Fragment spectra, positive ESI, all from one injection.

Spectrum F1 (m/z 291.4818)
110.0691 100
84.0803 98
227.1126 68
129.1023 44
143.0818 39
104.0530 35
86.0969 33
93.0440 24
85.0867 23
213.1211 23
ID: Fragments with one fitting formula: 86.0969 C5H12N+, 84.0803 C5H10N+. Commonly read as 86.0969 (leucine or isoleucine immonium), 84.0803 (lysine or pipecolate immonium), though other structures fit. RT = 61 s

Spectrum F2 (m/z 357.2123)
357.2140 100 precursor
155.0822 98 C7H11N2O2+
86.0944 34
268.1705 30
127.0870 26 C6H11N2O+
199.1825 22
240.1741 13
203.1330 13
203.1483 12 C8H19N4O2+
214.1705 11
ID: Tentative composition C16H29N4O5+. This scan alone may not settle the call. RT = 57 s

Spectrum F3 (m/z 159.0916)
159.0909 100 precursor
132.0803 30 C9H10N+ (loss of HCN)
142.0645 13 C10H8N+ (loss of NH3)
130.0646 9 C9H8N+ (loss of CH3N)
131.0730 6 C9H9N+•
117.0565 6 C8H7N+•
133.0837 4
142.0449 4
115.0533 3 C9H7+ (loss of CH4N2)
113.9680 3
ID: C10H11N2+; most likely C10H10N2 as [M+H]+. No structure assigned. RT = 52 s.
Candidates for C10H10N2 [M+H]+, with the chance of each: 0.14 1,2,3,4-tetrahydropyrrolo[2,3-b]indole, c1ccc2c3c([nH]c2c1)NCC3 | 0.86 other

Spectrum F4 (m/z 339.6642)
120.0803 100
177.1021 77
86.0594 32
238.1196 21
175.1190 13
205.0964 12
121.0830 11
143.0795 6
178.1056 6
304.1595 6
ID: Fragments with one fitting formula: 86.0594 C4H8NO+. RT = 62 s

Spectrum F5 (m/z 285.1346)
285.1361 100 precursor
110.0701 30 C5H8N3+
120.0805 19
212.1151 13
143.1187 12
257.1407 8 C14H17N4O+ (loss of CO)
166.0635 7 C12H8N+
171.1105 6
268.1082 6 C15H14N3O2+ (loss of NH3)
188.0746 5
ID: Tentatively CYCLO(-HIS-PHE), O=C1NC(Cc2cnc[nH]2)C(=O)NC1Cc1ccccc1 or a related isomer (C15H16N4O2, [M+H]+). RT = 50 s.
Candidates for C15H16N4O2 [M+H]+, with the chance of each: 0.58 CYCLO(-HIS-PHE), O=C1NC(Cc2cnc[nH]2)C(=O)NC1Cc1ccccc1 | 0.42 other

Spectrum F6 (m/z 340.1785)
110.0705 100 C5H8N3+
244.1270 53
120.0803 49
266.1241 46
155.0920 45 C6H11N4O+
323.1450 39
147.0757 36
260.1337 34
227.1041 33 C13H13N3O+•
86.0954 26 C5H12N+
ID: Tentatively Alogliptin, Cn1c(=O)cc(N2CCCC(N)C2)n(Cc2ccccc2C#N)c1=O or a related isomer (C18H21N5O2, [M+H]+). This scan alone may not settle the call. RT = 55 s.
Candidates for C18H21N5O2 [M+H]+, with the chance of each: 0.38 Alogliptin, Cn1c(=O)cc(N2CCCC(N)C2)n(Cc2ccccc2C#N)c1=O | 0.62 other

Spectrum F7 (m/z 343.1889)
343.1875 100 precursor
130.0654 28 C9H8N+
284.1412 24
155.0820 19 C7H11N2O2+
170.0592 11 C11H8NO+
326.1592 8 C17H20N5O2+ (loss of NH3)
129.1020 8 C6H13N2O+
84.0824 7
153.0672 6
156.0851 5
ID: Tentatively NC(N)=NCCCC1NC(=O)C(Cc2c[nH]c3ccccc23)NC1=O or a related isomer (C17H22N6O2, [M+H]+). This scan alone may not settle the call. RT = 58 s.
Candidates for C17H22N6O2 [M+H]+, with the chance of each: 0.53 NC(N)=NCCCC1NC(=O)C(Cc2c[nH]c3ccccc23)NC1=O | 0.47 other

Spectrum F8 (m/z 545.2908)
215.1398 100 C10H19N2O3+
230.1127 62 C9H16N3O4+
375.1524 53 C14H23N4O8+
119.0809 47 C4H11N2O2+
316.1849 41 C14H26N3O5+
331.1591 38 C13H23N4O6+
527.2802 25 C23H39N6O8+ (loss of H2O)
86.0591 17 C4H8NO+
298.1776 14
143.0804 11 C6H11N2O2+
ID: C23H41N6O9+; most likely C23H40N6O9 as [M+H]+. No structure assigned. RT = 61 s

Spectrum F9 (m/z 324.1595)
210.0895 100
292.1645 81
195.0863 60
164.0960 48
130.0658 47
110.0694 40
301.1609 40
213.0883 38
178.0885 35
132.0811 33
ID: Tentative composition C20H22NO3+. Much of the strong signal is not assigned to this ion. RT = 56 s

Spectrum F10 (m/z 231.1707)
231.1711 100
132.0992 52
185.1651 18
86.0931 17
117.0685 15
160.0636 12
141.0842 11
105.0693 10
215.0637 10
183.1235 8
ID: Composition C11H23N2O3+; not identified further. This scan alone may not settle the call. RT = 59 s

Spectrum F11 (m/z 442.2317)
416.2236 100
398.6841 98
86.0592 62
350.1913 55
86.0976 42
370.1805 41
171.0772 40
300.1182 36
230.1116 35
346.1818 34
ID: Fragments with one fitting formula: 86.0592 C4H8NO+. RT = 64 s

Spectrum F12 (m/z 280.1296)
120.0791 100
166.0864 50 C9H12NO2+
136.0750 26 C8H10NO+
223.1062 20 C11H15N2O3+ (loss of C2H3NO)
221.0929 14 C11H13N2O3+ (loss of C2H5NO)
103.0549 14 C8H7+
191.1084 12
86.0968 11 C5H12N+
162.0460 11
102.0582 11
ID: C13H18N3O4+; most likely C13H17N3O4 as [M+H]+. No structure assigned. This scan alone may not settle the call. RT = 56 s.
Candidates for C13H17N3O4 [M+H]+, with the chance of each: 0.11 Gly-Gly-Phe, NCC(=O)NCC(=O)NC(Cc1ccccc1)C(=O)O | 0.05 asparaginyl-phenylalanine, NC(=O)CC(N)C(=O)NC(Cc1ccccc1)C(=O)O | 0.84 other

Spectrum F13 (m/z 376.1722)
86.0956 100 C5H12N+
102.0557 65 C4H8NO2+
132.1004 65 C6H14NO2+
247.1292 50 C10H19N2O5+
245.0778 48 C9H13N2O6+
217.0828 46 C8H13N2O5+
181.0596 42 C8H9N2O3+
199.0708 35 C8H11N2O4+
227.0679 31
84.0443 27 C4H6NO+
ID: Tentatively Glu-Asp-Ile, CCC(C)C(NC(=O)C(CC(=O)O)NC(=O)C(N)CCC(=O)O)C(=O)O or a related isomer (C15H25N3O8, [M+H]+). RT = 50 s.
Candidates for C15H25N3O8 [M+H]+, with the chance of each: 0.28 Glu-Asp-Ile, CCC(C)C(NC(=O)C(CC(=O)O)NC(=O)C(N)CCC(=O)O)C(=O)O | 0.05 Glu-Asp-Leu, CC(C)CC(NC(=O)C(CC(=O)O)NC(=O)C(N)CCC(=O)O)C(=O)O | 0.67 other

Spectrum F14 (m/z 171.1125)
171.1122 100 precursor
114.0903 21 C6H12NO+ (loss of C2H3NO)
126.0893 17
86.0959 10 C5H12N+ (loss of C3H3NO2)
115.0504 9 C4H7N2O2+ (loss of C4H8)
143.1170 7 C7H15N2O+ (loss of CO)
98.0979 6
97.0660 6
75.0536 6
84.9590 3
ID: C8H15N2O2+; most likely C8H14N2O2 as [M+H]+. No structure assigned. This scan alone may not settle the call. RT = 62 s.
Candidates for C8H14N2O2 [M+H]+, with the chance of each: 0.11 CCC(C)C1NC(=O)CNC1=O | 0.10 3-(2-methylpropyl)piperazine-2,5-dione, CC(C)CC1NC(=O)CNC1=O | 0.10 3,3-diethylpiperazine-2,5-dione, CCC1(CC)NC(=O)CNC1=O | 0.04 5,5-diethyl-1,3-diazinane-4,6-dione, CCC1(CC)C(=O)NCNC1=O | 0.65 other

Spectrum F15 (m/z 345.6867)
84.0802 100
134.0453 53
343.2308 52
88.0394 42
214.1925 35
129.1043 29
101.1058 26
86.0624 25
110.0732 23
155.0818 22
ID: Fragments with one fitting formula: 101.1058 C5H13N2+, 88.0394 C3H6NO2+, 84.0802 C5H10N+. Commonly read as 84.0802 (lysine or pipecolate immonium), though other structures fit. RT = 64 s

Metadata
Organism listed for the study: Homo sapiens
Acquired on: maXis
Study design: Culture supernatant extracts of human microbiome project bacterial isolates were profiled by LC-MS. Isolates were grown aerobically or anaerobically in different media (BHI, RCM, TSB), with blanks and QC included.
Sample: strain: Streptococcus sp. ACS2; medium: brain heart infusion broth; setting: aerobic; extract: SPE, 100% methanol elution; method: C18 reverse phase, positive ESI, maXis Impact HD; material: culture supernatant
Project: HMP cultures full set
Tags: bacteria, cultures, gut
